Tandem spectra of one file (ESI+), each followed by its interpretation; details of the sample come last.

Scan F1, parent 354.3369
55.055:4 56.050:11[C3H6N+] 57.070:6[C4H9+] 69.070:4 71.086:5[C5H11+] 74.060:16[C3H8NO+] 81.070:5[C6H9+] 95.086:7[C7H11+] 98.096:100[C6H12N+] 109.101:5[C8H13+] 116.107:22[C6H14NO+] 136.112:8[C9H14N+] 137.096:5[C9H13O+] 155.107:9[C9H15O2+ (C13H29N lost)] 164.107:4 179.070:4 182.118:14 200.128:18 283.263:49[C18H35O2+ (C4H9N lost)] 284.267:6 308.900:4 354.336:57[precursor]
C22H44NO2+; most likely C22H43NO2 as [M+H]+. No structure assigned. It comes off at 445 s.

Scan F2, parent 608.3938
57.070:14[C4H9+] 67.054:23[C5H7+] 71.086:12[C5H11+] 81.070:8[C6H9+] 83.086:7[C6H11+] 85.101:9[C6H13+] 95.086:15[C7H11+] 109.101:47[C8H13+] 114.055:8[C5H8NO2+] 155.107:5[C9H15O2+] 157.097:6 173.117:16[C9H17O3+] 180.138:5[C11H18NO+] 194.118:17[C11H16NO2+] 198.149:9[C11H20NO2+] 239.237:4[C16H31O+] 313.273:4[C19H37O3+] 453.307:13 467.373:100[C28H51O5+ (C2H8NO4P lost)] 468.376:17 481.302:12 590.380:6[C30H57NO8P+ (H2O lost)]
Probably PE 25:1;O, C30H58NO9P, as [M+H]+. It comes off at 445 s.

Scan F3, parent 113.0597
53.002:1 67.054:2 68.050:3 69.034:61[C4H5O+ (C2H4O lost)] 69.070:4[C5H9+ (CO2 lost)] 70.029:5 70.037:2 72.081:1 79.054:6 89.002:2 95.049:1 96.008:3 96.081:6 97.065:2 113.060:100[precursor]
[M+H-H2O]+ of C6H10O3; best candidate, uncertain: (Hydroxyethyl)methacrylate, C=C(C)C(=O)OCCO. It comes off at 445 s.
Chance of each structure for C6H10O3 [M+H-H2O]+: (Hydroxyethyl)methacrylate, C=C(C)C(=O)OCCO 0.67; none of these 0.33

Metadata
Mass spectrometer: Q Exactive
Method: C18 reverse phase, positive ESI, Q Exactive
Run type: medium control
Extract: ethyl acetate
Time: 3 weeks
Material: fungal culture extract
Data set: Chemical and Genetic Fungal Diversity
Accession: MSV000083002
